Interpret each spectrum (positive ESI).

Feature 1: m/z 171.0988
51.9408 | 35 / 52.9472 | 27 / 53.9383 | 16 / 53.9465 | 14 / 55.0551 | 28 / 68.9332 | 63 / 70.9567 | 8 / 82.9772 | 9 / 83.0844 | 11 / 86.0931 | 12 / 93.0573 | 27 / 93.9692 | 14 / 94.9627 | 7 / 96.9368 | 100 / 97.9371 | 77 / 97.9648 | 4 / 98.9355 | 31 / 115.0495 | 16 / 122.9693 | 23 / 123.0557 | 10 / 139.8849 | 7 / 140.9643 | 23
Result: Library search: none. No formula scored well. Low-mass fragments fit 115.0495 C4H7N2O2+, 83.0844 C6H11+.

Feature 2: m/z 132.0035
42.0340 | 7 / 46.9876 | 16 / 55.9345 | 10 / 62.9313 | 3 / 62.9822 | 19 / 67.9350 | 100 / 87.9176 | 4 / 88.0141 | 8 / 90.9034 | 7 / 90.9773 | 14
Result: Likely inorganic or metal-containing ion. Estimated probability 0.80.

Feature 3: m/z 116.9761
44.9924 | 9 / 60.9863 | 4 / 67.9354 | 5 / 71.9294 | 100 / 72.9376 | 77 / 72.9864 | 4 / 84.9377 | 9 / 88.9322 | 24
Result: Likely inorganic or metal-containing ion. Estimated probability 0.80.

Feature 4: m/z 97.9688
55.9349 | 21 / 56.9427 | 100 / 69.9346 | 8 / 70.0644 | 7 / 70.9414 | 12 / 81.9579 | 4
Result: Likely inorganic or metal-containing ion. Estimated probability 0.80.

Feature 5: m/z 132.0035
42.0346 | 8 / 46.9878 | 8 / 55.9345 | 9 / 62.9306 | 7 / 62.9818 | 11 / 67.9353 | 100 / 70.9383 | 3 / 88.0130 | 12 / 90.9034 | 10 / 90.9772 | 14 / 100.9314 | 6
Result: Likely inorganic or metal-containing ion. Estimated probability 0.80.

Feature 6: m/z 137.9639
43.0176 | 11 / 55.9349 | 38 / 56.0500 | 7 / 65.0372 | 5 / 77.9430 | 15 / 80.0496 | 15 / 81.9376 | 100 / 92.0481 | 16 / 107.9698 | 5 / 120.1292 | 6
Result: Likely inorganic or metal-containing ion. Estimated probability 0.80.

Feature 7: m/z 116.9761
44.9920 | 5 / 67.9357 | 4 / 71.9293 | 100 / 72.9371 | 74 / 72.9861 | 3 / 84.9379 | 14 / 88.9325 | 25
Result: Likely inorganic or metal-containing ion. Estimated probability 0.80.

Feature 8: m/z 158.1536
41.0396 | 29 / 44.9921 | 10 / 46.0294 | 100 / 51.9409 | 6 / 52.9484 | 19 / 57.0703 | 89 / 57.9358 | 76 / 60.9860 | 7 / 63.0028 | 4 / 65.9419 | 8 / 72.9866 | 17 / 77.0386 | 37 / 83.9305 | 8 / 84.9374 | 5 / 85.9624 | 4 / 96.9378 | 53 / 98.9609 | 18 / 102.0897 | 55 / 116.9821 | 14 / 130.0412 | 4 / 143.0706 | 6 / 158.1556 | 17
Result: Likely formula C9H19NO ([M+H]+, ion C9H20NO+).

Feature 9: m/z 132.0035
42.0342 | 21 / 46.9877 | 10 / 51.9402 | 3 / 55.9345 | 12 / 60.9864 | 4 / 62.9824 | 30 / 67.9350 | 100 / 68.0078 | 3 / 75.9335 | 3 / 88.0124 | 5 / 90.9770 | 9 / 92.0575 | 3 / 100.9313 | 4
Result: Likely inorganic or metal-containing ion. Estimated probability 0.80.

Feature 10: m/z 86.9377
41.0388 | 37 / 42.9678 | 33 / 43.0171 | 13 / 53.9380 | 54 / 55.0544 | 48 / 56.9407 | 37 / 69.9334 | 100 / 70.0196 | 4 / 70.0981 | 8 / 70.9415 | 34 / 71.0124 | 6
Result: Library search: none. No formula scored well.

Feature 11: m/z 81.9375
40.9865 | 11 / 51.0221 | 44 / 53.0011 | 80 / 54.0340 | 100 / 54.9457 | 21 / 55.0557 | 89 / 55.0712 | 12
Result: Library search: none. No formula scored well.

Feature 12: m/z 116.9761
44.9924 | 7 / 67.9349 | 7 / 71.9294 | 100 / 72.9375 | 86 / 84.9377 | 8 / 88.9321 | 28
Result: Likely inorganic or metal-containing ion. Estimated probability 0.80.

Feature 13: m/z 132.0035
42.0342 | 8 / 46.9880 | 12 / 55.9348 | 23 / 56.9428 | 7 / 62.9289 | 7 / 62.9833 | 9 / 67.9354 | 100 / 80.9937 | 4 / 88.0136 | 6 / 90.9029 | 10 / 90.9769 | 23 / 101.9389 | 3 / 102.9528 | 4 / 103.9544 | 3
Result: Likely inorganic or metal-containing ion. Estimated probability 0.80.

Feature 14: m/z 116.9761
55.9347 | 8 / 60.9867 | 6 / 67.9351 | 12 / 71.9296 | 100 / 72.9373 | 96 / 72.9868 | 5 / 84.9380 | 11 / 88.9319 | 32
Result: Likely inorganic or metal-containing ion. Estimated probability 0.80.

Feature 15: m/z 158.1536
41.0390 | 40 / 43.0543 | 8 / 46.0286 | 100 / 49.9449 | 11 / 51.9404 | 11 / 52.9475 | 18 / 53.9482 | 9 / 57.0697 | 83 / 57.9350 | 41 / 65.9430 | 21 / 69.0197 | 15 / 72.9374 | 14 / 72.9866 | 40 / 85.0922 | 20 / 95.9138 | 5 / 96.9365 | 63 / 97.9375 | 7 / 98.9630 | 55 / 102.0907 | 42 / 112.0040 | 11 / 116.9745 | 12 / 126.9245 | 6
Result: Likely formula C9H19NO ([M+H]+, ion C9H20NO+). Some main peaks are unassigned, so the spectrum may be mixed.

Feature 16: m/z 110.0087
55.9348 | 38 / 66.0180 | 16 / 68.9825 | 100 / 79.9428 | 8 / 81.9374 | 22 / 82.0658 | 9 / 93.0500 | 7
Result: Likely inorganic or metal-containing ion. Estimated probability 0.80.

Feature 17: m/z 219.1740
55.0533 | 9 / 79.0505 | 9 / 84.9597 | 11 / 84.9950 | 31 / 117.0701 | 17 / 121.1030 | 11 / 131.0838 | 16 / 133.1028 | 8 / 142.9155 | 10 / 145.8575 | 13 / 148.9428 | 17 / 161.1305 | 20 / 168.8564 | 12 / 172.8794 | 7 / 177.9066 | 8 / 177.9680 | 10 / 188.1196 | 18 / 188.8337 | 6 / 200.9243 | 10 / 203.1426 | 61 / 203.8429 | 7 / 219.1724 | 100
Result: Likely formula C15H22O ([M+H]+, ion C15H23O+).

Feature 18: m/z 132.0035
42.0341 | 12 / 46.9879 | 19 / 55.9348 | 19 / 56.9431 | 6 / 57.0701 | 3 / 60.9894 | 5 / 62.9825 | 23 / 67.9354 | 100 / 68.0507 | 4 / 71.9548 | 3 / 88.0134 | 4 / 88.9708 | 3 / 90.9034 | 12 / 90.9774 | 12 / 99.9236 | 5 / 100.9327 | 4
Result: Likely inorganic or metal-containing ion. Estimated probability 0.80.

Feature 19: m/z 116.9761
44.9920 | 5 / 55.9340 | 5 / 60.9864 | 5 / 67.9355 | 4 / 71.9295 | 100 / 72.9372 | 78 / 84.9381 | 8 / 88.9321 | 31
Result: Likely inorganic or metal-containing ion. Estimated probability 0.80.

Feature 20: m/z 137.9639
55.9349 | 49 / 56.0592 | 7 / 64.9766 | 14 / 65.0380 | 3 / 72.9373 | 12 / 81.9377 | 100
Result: Likely inorganic or metal-containing ion. Estimated probability 0.80.

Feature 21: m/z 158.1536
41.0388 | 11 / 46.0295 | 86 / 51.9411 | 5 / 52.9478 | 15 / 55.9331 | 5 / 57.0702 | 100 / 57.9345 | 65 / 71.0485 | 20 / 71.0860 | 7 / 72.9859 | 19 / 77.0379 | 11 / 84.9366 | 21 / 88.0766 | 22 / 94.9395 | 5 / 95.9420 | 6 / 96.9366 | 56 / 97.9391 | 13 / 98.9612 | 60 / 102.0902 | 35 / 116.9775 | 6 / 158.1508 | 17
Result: Likely formula C9H19NO ([M+H]+, ion C9H20NO+).

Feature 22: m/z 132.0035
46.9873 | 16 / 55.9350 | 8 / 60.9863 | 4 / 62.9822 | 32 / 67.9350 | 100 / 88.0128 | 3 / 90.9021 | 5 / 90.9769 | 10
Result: Likely inorganic or metal-containing ion. Estimated probability 0.80.

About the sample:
Source: Homo sapiens
Instrument: 6545 Q-TOF LC/MS
Title: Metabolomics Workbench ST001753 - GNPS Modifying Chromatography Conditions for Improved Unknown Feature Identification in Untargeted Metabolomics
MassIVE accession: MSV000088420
